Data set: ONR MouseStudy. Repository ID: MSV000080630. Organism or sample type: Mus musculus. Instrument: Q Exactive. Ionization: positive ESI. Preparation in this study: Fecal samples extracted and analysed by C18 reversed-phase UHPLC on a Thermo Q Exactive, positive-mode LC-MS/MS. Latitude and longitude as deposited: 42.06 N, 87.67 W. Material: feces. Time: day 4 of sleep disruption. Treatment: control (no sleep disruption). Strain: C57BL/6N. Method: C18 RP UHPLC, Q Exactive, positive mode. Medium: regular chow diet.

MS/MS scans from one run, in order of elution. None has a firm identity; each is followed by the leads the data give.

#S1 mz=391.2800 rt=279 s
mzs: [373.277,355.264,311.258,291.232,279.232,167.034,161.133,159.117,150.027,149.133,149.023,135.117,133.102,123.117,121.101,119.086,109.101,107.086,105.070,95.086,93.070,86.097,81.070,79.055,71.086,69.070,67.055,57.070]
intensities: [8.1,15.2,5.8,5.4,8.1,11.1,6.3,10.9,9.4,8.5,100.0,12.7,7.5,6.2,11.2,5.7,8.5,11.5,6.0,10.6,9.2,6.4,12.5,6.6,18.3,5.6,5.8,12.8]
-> Low-mass fragments fit 161.133 C12H17+, 159.117 C12H15+, 149.133 C11H17+, 135.117 C10H15+, 133.102 C10H13+, 123.117 C9H15+, 119.086 C9H11+, 109.101 C8H13+, 107.086 C8H11+, 105.070 C8H9+, 95.086 C7H11+, 93.070 C7H9+, 86.097 C5H12N+, 81.070 C6H9+, 79.055 C6H7+, 71.086 C5H11+, 69.070 C5H9+, 67.055 C5H7+, 57.070 C4H9+. Formula: undetermined. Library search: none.

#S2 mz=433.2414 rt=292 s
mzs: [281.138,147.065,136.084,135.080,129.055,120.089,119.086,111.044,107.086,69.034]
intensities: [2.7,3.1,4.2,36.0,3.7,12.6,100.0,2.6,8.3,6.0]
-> Low-mass fragments fit 119.086 C9H11+, 107.086 C8H11+. Formula: undetermined. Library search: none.

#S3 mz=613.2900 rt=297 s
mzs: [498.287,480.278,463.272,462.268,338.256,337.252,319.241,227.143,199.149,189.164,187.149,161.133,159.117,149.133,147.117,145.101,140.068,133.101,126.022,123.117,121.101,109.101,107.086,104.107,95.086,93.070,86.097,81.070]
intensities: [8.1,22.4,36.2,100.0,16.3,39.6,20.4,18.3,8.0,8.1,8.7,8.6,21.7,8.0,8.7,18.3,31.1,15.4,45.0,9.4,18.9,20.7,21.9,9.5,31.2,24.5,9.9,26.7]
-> Low-mass fragments fit 161.133 C12H17+, 159.117 C12H15+, 149.133 C11H17+, 147.117 C11H15+, 145.101 C11H13+, 133.101 C10H13+, 123.117 C9H15+, 109.101 C8H13+, 107.086 C8H11+, 104.107 C5H14NO+, 95.086 C7H11+, 93.070 C7H9+, 86.097 C5H12N+, 81.070 C6H9+. Formula: undetermined. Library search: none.

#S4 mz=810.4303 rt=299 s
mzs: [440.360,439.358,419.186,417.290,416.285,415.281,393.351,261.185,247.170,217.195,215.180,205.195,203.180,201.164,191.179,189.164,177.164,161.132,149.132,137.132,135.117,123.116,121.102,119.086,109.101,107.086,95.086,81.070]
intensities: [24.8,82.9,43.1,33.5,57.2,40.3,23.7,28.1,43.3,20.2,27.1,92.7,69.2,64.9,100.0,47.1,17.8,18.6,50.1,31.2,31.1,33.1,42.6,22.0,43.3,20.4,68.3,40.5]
ion: [null,"C30H47O2+","C26H27O5+",null,null,"C26H39O4+","C29H45+","C17H25O2+","C16H23O2+","C16H25+","C16H23+","C15H25+","C15H23+","C15H21+","C14H23+","C14H21+","C13H21+","C12H17+","C11H17+","C10H17+","C10H15+","C9H15+",null,"C9H11+","C8H13+","C8H11+","C7H11+","C6H9+"]
-> Ion formula probably C41H64NO15+.

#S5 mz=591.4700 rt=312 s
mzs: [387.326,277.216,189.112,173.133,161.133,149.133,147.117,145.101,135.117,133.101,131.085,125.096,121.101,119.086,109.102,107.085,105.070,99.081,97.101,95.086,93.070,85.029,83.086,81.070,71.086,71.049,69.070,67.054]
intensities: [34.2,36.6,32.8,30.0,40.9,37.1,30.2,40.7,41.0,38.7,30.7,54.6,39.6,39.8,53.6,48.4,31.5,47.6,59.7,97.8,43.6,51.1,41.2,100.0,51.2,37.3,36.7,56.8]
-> Low-mass fragments fit 173.133 C13H17+, 161.133 C12H17+, 149.133 C11H17+, 147.117 C11H15+, 145.101 C11H13+, 135.117 C10H15+, 133.101 C10H13+, 131.085 C10H11+, 119.086 C9H11+, 109.102 C8H13+, 107.085 C8H11+, 105.070 C8H9+, 97.101 C7H13+, 95.086 C7H11+, 93.070 C7H9+, 85.029 C4H5O2+, 83.086 C6H11+, 81.070 C6H9+, 71.086 C5H11+, 69.070 C5H9+, 67.054 C5H7+. Candidate ion formulas, none certain: C33H68O6P+ (100% of fragment height). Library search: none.

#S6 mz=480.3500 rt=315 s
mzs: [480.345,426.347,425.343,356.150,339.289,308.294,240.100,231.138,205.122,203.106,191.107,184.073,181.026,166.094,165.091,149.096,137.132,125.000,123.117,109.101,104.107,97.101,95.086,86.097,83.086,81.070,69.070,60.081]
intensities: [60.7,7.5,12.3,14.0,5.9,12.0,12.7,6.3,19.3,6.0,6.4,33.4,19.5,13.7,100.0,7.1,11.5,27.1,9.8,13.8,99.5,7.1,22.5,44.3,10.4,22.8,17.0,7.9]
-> Low-mass fragments fit 137.132 C10H17+, 123.117 C9H15+, 109.101 C8H13+, 104.107 C5H14NO+, 97.101 C7H13+, 95.086 C7H11+, 86.097 C5H12N+, 83.086 C6H11+, 81.070 C6H9+, 69.070 C5H9+, 60.081 C3H10N+. Often a marker: 104.107 (choline); isomers are possible. Formula: undetermined. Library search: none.

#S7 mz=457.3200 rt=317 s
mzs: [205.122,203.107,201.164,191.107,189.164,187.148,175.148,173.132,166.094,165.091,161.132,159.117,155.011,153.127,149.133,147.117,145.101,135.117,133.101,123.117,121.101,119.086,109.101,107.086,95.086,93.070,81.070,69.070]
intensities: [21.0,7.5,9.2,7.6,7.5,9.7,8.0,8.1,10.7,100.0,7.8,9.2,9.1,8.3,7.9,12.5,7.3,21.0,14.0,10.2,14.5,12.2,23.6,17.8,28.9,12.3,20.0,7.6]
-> Low-mass fragments fit 173.132 C13H17+, 161.132 C12H17+, 159.117 C12H15+, 149.133 C11H17+, 147.117 C11H15+, 145.101 C11H13+, 135.117 C10H15+, 133.101 C10H13+, 123.117 C9H15+, 119.086 C9H11+, 109.101 C8H13+, 107.086 C8H11+, 95.086 C7H11+, 93.070 C7H9+, 81.070 C6H9+, 69.070 C5H9+. Formula: undetermined. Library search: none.

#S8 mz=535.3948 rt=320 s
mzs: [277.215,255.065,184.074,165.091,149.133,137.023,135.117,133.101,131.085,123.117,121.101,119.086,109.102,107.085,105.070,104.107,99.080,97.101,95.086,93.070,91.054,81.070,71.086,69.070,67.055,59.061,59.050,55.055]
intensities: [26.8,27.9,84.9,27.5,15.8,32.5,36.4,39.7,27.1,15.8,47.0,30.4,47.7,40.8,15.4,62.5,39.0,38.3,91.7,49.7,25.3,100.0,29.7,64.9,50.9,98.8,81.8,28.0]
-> Low-mass fragments fit 149.133 C11H17+, 135.117 C10H15+, 133.101 C10H13+, 131.085 C10H11+, 123.117 C9H15+, 119.086 C9H11+, 109.102 C8H13+, 107.085 C8H11+, 105.070 C8H9+, 104.107 C5H14NO+, 97.101 C7H13+, 95.086 C7H11+, 93.070 C7H9+, 91.054 C7H7+, 81.070 C6H9+, 71.086 C5H11+, 69.070 C5H9+, 67.055 C5H7+, 59.061 C2H7N2+, 59.050 C3H7O+, 55.055 C4H7+. Often a marker: 104.107 (choline), 91.054 (benzyl or tropylium); isomers are possible. Candidate ion formulas, none certain: C27H55N2O8+ (100% of fragment height). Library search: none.

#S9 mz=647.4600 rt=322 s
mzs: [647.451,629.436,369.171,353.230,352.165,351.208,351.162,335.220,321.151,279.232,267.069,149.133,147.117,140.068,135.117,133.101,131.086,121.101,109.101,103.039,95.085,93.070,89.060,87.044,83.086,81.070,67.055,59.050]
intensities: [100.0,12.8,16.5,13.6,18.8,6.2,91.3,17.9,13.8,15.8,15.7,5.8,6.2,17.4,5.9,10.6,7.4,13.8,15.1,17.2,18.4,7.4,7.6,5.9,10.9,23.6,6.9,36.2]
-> Low-mass fragments fit 149.133 C11H17+, 147.117 C11H15+, 135.117 C10H15+, 133.101 C10H13+, 131.086 C10H11+, 109.101 C8H13+, 103.039 C4H7O3+, 95.085 C7H11+, 93.070 C7H9+, 89.060 C4H9O2+, 87.044 C4H7O2+, 83.086 C6H11+, 81.070 C6H9+, 67.055 C5H7+, 59.050 C3H7O+. Formula: undetermined. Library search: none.

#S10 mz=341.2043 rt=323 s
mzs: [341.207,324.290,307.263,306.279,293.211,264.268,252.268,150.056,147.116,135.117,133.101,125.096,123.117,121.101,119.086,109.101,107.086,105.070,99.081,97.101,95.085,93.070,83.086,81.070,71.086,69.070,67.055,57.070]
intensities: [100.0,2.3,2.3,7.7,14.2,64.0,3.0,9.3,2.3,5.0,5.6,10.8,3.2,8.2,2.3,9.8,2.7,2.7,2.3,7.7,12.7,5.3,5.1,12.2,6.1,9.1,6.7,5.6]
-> Low-mass fragments fit 135.117 C10H15+, 133.101 C10H13+, 109.101 C8H13+, 97.101 C7H13+, 95.085 C7H11+, 93.070 C7H9+, 83.086 C6H11+, 81.070 C6H9+, 71.086 C5H11+, 69.070 C5H9+, 67.055 C5H7+, 57.070 C4H9+. Formula: undetermined. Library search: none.

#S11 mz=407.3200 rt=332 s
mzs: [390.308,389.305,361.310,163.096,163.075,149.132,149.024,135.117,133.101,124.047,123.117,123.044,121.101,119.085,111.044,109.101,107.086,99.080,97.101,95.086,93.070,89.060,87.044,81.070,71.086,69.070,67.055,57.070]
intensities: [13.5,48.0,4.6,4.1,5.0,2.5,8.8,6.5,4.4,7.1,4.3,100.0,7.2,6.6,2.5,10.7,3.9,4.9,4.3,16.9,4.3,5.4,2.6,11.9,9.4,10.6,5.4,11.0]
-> Low-mass fragments fit 135.117 C10H15+, 119.085 C9H11+, 109.101 C8H13+, 95.086 C7H11+, 89.060 C4H9O2+, 81.070 C6H9+, 71.086 C5H11+, 69.070 C5H9+, 67.055 C5H7+, 57.070 C4H9+. Formula: undetermined. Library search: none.

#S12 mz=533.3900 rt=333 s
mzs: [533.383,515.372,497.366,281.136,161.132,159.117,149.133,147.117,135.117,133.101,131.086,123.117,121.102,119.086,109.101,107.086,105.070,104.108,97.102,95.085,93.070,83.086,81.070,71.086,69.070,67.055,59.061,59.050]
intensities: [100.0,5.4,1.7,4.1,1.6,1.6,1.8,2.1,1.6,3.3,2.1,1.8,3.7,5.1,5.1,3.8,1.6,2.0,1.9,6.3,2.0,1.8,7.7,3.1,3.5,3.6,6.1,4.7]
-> Low-mass fragments fit 161.132 C12H17+, 159.117 C12H15+, 149.133 C11H17+, 147.117 C11H15+, 135.117 C10H15+, 133.101 C10H13+, 131.086 C10H11+, 123.117 C9H15+, 119.086 C9H11+, 109.101 C8H13+, 107.086 C8H11+, 105.070 C8H9+, 104.108 C5H14NO+, 97.102 C7H13+, 95.085 C7H11+, 93.070 C7H9+, 83.086 C6H11+, 81.070 C6H9+, 71.086 C5H11+, 69.070 C5H9+, 67.055 C5H7+, 59.061 C2H7N2+, 59.050 C3H7O+. Often a marker: 104.108 (choline); isomers are possible. Formula: undetermined. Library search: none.

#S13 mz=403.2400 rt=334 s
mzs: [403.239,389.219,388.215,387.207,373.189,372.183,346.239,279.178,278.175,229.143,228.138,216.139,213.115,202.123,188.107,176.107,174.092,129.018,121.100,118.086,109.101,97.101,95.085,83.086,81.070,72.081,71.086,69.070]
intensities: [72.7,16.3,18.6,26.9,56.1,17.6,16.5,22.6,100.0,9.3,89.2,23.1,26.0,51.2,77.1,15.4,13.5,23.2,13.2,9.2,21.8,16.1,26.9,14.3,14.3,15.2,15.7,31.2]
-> The ion at 202.123 would be the monomer if this is a proton-bound dimer. Low-mass fragments fit 118.086 C5H12NO2+, 109.101 C8H13+, 97.101 C7H13+, 95.085 C7H11+, 83.086 C6H11+, 81.070 C6H9+, 72.081 C4H10N+, 71.086 C5H11+, 69.070 C5H9+. Formula: undetermined. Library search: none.

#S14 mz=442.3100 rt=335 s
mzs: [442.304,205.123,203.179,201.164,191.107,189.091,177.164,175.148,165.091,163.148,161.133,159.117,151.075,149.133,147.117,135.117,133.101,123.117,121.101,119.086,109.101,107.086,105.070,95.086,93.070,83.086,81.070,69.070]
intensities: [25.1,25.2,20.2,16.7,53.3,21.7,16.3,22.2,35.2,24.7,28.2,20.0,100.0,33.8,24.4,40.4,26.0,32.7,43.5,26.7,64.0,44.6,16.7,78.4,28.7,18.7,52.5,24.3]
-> Low-mass fragments fit 163.148 C12H19+, 161.133 C12H17+, 159.117 C12H15+, 149.133 C11H17+, 147.117 C11H15+, 135.117 C10H15+, 133.101 C10H13+, 123.117 C9H15+, 119.086 C9H11+, 109.101 C8H13+, 107.086 C8H11+, 105.070 C8H9+, 95.086 C7H11+, 93.070 C7H9+, 83.086 C6H11+, 81.070 C6H9+, 69.070 C5H9+. Formula: undetermined. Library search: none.

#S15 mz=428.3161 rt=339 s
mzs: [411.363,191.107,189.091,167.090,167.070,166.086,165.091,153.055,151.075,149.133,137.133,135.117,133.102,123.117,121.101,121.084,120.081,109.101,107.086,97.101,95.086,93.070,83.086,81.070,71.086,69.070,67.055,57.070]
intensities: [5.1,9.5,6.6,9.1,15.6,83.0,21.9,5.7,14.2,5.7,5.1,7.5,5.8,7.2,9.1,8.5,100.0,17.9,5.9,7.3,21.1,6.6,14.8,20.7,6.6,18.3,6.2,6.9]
ion: [null,"C12H15O2+","C12H13O2+",null,"C9H11O3+","C9H12NO2+","C10H13O2+","C8H9O3+","C9H11O2+","C11H17+","C10H17+","C10H15+","C10H13+","C9H15+",null,null,"C8H10N+","C8H13+","C8H11+","C7H13+","C7H11+","C7H9+","C6H11+","C6H9+","C5H11+","C5H9+","C5H7+","C4H9+"]
-> Ion C27H42NO3+, likely [M+H]+ of C27H41NO3; structure open. Class: Carboxylic acids and derivatives. A better scan would help confirm this.
